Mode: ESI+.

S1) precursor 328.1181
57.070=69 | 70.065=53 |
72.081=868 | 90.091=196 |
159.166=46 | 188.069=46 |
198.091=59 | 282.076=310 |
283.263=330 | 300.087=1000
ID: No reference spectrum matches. Formula: undetermined. Losses from the precursor: C2H4 to 300.087, C2H6O to 282.076. Small ions: 90.091 C4H12NO+, 72.081 C4H10N+, 70.065 C4H8N+, 57.070 C4H9+. Elutes at 2.7 min.

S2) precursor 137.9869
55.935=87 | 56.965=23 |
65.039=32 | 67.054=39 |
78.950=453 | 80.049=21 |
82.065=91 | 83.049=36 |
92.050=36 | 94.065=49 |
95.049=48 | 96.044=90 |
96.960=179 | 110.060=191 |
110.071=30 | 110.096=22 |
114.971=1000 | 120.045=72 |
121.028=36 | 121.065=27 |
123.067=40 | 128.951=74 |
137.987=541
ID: Probably not a sample metabolite as such: iron adduct ion, FeC4H6N2+. (p = 0.97). Elutes at 0.7 min.

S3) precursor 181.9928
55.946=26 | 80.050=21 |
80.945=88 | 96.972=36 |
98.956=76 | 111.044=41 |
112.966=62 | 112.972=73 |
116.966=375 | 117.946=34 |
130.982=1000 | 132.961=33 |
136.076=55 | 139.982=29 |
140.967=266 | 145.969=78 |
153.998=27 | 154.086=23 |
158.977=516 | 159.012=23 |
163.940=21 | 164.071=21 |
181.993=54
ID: Reads as inorganic or metal-containing ion. (p = 0.80). Elutes at 0.7 min.

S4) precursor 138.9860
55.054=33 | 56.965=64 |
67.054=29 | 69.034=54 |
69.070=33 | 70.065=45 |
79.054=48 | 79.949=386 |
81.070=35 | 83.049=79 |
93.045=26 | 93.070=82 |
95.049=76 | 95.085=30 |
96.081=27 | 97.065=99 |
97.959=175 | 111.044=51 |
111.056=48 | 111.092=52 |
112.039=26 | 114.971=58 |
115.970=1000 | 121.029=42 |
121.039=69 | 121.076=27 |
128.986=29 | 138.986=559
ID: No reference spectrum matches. Formula: undetermined. Elutes at 0.7 min.

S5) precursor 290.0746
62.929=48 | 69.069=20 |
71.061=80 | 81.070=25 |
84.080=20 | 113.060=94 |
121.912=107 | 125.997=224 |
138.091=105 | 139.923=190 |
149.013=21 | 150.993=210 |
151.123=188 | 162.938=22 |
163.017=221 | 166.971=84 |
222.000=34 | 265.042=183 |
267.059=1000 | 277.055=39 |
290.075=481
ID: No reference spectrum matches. Formula: undetermined. Small ions: 138.091 C8H12NO+, 113.060 C6H9O2+, 71.061 C3H7N2+. Elutes at 2.4 min.

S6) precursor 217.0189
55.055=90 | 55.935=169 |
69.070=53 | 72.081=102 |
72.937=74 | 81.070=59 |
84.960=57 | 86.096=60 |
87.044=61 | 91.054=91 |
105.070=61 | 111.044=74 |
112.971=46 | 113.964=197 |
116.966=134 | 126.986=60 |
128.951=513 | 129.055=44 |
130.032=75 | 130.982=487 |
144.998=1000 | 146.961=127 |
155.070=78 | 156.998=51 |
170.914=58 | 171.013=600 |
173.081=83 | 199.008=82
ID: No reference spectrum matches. Formula: undetermined. Losses from the precursor: CH2O2 to 171.013. Elutes at 0.4 min.

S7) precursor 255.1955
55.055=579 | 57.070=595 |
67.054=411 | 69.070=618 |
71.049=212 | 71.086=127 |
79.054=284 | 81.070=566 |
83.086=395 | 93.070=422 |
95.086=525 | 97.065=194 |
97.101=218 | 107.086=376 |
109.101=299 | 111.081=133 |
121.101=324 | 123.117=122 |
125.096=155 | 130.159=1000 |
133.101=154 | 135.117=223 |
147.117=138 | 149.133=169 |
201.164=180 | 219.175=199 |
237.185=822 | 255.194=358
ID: The ion is C15H27O3+. (p = 0.98). Elutes at 2.7 min.
Fragment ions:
  55.055 = C4H7+
  57.070 = C4H9+
  67.054 = C5H7+
  69.070 = C5H9+
  71.049 = C4H7O+
  71.086 = C5H11+
  79.054 = C6H7+
  81.070 = C6H9+
  83.086 = C6H11+
  93.070 = C7H9+
  95.086 = C7H11+
  97.065 = C6H9O+
  97.101 = C7H13+
  107.086 = C8H11+
  109.101 = C8H13+
  111.081 = C7H11O+
  121.101 = C9H13+
  123.117 = C9H15+
  125.096 = C8H13O+
  133.101 = C10H13+
  135.117 = C10H15+
  149.133 = C11H17+
  201.164 = C15H21+ loss of 3 H2O
  219.175 = C15H23O+ loss of 2 H2O
  237.185 = C15H25O2+ loss of H2O
  255.194 = C15H27O3+ precursor

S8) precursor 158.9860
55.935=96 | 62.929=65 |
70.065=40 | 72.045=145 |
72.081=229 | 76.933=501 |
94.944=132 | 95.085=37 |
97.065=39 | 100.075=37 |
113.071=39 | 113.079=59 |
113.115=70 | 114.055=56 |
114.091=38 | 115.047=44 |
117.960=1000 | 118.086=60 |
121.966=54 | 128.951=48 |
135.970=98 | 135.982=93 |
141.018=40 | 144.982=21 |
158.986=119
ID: Probably not a sample metabolite as such: chromium adduct ion, CrC3H6N3Na+. (p = 0.72). Elutes at 2.7 min.

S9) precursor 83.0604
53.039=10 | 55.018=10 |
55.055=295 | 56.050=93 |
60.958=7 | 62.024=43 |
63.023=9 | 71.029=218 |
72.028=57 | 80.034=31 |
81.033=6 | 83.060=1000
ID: Likely formula C4H6N2 ([M+H]+, ion C4H7N2+). Elutes at 0.7 min.

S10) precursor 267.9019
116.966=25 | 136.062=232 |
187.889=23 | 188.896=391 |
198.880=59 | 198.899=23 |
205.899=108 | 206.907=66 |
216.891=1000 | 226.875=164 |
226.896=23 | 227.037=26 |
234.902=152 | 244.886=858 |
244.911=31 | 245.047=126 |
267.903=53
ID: Reads as inorganic or metal-containing ion. (p = 0.80). Elutes at 2.0 min.

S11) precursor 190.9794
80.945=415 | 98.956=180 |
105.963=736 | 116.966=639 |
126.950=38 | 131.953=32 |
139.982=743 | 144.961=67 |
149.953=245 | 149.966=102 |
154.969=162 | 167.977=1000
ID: Reads as inorganic or metal-containing ion. (p = 0.80). Elutes at 2.2 min.

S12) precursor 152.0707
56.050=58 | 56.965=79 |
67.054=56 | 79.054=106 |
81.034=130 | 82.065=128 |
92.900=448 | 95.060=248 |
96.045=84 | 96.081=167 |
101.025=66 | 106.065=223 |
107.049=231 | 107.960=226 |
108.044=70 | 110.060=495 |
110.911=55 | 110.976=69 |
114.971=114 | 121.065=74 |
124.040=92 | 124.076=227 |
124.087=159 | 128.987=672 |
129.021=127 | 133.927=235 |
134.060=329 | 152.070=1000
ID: The ion is C8H10NO2+. Elutes at 1.1 min.

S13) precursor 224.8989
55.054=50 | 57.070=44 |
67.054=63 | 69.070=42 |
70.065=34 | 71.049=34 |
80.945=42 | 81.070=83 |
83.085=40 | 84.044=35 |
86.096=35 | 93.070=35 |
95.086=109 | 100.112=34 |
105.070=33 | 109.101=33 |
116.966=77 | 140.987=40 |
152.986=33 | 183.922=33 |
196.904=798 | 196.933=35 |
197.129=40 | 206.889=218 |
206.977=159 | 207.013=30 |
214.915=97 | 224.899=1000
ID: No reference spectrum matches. Formula: undetermined. Losses from the precursor: H2O to 206.889, CO to 196.904. Elutes at 1.8 min.

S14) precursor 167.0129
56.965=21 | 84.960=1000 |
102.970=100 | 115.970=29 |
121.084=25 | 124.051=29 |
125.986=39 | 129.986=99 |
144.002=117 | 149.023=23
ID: Reads as inorganic or metal-containing ion. (p = 0.80). Elutes at 0.5 min.

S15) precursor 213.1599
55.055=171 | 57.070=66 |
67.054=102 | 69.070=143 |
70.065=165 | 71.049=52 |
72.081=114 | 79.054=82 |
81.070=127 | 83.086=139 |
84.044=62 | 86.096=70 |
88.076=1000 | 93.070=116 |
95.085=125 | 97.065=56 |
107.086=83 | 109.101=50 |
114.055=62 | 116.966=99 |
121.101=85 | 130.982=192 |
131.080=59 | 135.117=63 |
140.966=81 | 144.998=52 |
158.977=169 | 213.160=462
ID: Likely formula C11H20N2O2 ([M+H]+, ion C11H21N2O2+). (p = 0.74). Elutes at 0.4 min.
Fragment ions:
  55.055 = C4H7+
  57.070 = C4H9+
  67.054 = C5H7+
  69.070 = C5H9+
  70.065 = C4H8N+
  71.049 = C4H7O+
  72.081 = C4H10N+
  79.054 = C6H7+
  81.070 = C6H9+
  83.086 = C6H11+
  84.044 = C4H6NO+
  86.096 = C5H12N+
  88.076 = C4H10NO+
  93.070 = C7H9+
  95.085 = C7H11+
  97.065 = C6H9O+
  107.086 = C8H11+
  109.101 = C8H13+
  114.055 = C5H8NO2+ loss of C6H13N
  121.101 = C9H13+ loss of C2H8N2O2
  135.117 = C10H15+ loss of CH6N2O2
  213.160 = C11H21N2O2+ precursor

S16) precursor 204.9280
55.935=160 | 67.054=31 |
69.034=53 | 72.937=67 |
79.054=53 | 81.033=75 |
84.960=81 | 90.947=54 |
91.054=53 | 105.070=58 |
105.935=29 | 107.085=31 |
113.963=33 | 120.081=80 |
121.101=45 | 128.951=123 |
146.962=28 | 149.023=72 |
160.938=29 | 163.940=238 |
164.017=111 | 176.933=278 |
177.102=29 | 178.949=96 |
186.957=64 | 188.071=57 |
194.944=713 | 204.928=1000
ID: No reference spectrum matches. Formula: undetermined. Losses from the precursor: CO to 176.933. Elutes at 1.6 min.

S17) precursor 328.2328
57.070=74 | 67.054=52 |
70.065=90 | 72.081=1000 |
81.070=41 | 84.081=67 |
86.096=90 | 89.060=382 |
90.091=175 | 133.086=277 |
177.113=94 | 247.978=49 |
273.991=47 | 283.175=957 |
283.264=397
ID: Tentative composition C14H34NO7+. Class: Organooxygen compounds. A better scan would help confirm this. (p = 0.88). Elutes at 2.2 min.
Fragment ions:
  57.070 = C4H9+
  67.054 = C5H7+
  81.070 = C6H9+
  89.060 = C4H9O2+
  133.086 = C6H13O3+
  177.113 = C8H17O4+
  283.175 = C12H27O7+ loss of C2H7N

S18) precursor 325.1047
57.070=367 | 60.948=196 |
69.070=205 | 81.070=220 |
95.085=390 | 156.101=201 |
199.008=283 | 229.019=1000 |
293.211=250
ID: Tentative composition C14H22KO6+. This ion alone may not settle the call. Elutes at 1.8 min.

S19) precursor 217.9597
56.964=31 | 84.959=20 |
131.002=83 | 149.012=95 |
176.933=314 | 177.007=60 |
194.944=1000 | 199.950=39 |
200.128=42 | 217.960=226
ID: Probably not a sample metabolite as such: salt cluster ion, C4H7NO3NaK2+. (p = 0.97). Elutes at 0.6 min.

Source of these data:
MS platform: Q Exactive
Study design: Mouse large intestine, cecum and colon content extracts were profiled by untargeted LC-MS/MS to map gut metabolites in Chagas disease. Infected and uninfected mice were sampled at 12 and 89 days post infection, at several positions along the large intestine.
Run type: blank
Method: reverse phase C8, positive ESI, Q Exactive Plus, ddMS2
Title: Mice GIMap Large-Intestine Positive
